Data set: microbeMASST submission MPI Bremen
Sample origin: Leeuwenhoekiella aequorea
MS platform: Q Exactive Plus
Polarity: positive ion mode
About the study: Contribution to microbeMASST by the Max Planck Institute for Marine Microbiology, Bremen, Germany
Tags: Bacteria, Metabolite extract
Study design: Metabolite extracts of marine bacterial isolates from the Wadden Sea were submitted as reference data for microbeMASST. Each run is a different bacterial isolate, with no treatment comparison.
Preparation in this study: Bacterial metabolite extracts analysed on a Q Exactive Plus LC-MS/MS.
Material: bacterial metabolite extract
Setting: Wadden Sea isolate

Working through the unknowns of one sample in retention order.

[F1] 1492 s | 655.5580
84.081,"69" (C5H10N+)
106.050,"57" (C3H8NO3+)
115.086,"91" (C5H11N2O+)
129.102,"100" (C6H13N2O+)
145.060,"89" (C5H9N2O3+)
251.236,"48" (C17H31O+)
280.262,"59" (C18H34NO+)
308.257,"36" (C19H34NO2+)
395.289,"32"
397.341,"79" (C23H45N2O3+)
Assignment: Likely formula C38H74N2O6 ([M+H]+, ion C38H75N2O6+). This scan alone may not settle the call.
Possible structures for C38H74N2O6 [M+H]+ (probability): CC(C)CCCCCCCCCCCC(CC(=O)NC(CCCN)C(=O)O)OC(=O)CC(O)CCCCCCCCCCC(C)C (in silico): 7% | CC(C)CCCCCCCCCCCC(O)CC(=O)NC(CCCN)C(=O)OC(CCCCCCCCCCC(C)C)CC(=O)O (in silico): 6% | none of these: 87%

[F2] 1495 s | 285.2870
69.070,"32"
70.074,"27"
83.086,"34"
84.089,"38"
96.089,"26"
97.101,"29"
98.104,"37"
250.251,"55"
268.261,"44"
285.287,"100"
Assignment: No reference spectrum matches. Formula: undetermined. Precursor loses NH3 to 268.261, H2O + NH3 to 250.251. By mass alone: 83.086 C6H11+, 69.070 C5H9+.

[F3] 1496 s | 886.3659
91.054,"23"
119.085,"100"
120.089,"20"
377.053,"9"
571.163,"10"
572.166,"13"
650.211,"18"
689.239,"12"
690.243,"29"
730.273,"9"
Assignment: [M+H]+ of C53H58O8P2; best candidate, uncertain: CC(C)(c1ccccc1)c1ccc(OP2(=O)OCC3(CO2)COP(=O)(Oc2ccc(C(C)(C)c4ccccc4)cc2C(C)(C)c2ccccc2)OC3)c(C(C)(C)c2ccccc2)c1. What was isolated is the M+1 isotope of that ion.

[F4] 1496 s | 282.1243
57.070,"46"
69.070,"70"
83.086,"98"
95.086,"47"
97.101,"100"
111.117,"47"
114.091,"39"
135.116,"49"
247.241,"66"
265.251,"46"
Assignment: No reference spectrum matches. Tentative formulas, best first: C15H21ClNO2+, score 0.22. By mass alone: 135.116 C10H15+, 114.091 C6H12NO+, 111.117 C8H15+, 97.101 C7H13+, 95.086 C7H11+, 83.086 C6H11+, 69.070 C5H9+.

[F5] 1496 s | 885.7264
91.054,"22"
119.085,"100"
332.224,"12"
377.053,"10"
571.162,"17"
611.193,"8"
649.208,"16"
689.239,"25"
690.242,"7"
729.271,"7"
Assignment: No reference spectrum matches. Formula: undetermined. By mass alone: 119.085 C9H11+, 91.054 C7H7+. Possible markers: 91.054 (benzyl or tropylium).

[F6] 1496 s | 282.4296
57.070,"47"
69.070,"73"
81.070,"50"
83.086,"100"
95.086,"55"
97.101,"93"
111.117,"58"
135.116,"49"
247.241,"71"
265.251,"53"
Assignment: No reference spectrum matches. Formula: undetermined. By mass alone: 81.070 C6H9+, 69.070 C5H9+, 57.070 C4H9+.

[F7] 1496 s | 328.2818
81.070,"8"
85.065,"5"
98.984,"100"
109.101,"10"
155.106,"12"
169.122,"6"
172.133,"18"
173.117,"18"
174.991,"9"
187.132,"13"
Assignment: Tentative composition C19H38NO3+. The call may need more than this one scan. Some main peaks are unassigned, so the spectrum may be mixed.

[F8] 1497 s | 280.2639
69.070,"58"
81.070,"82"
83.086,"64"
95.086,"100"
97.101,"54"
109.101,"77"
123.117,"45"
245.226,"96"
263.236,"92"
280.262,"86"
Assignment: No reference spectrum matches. Formula: undetermined. By mass alone: 123.117 C9H15+, 109.101 C8H13+, 97.101 C7H13+, 95.086 C7H11+, 83.086 C6H11+, 81.070 C6H9+, 69.070 C5H9+.
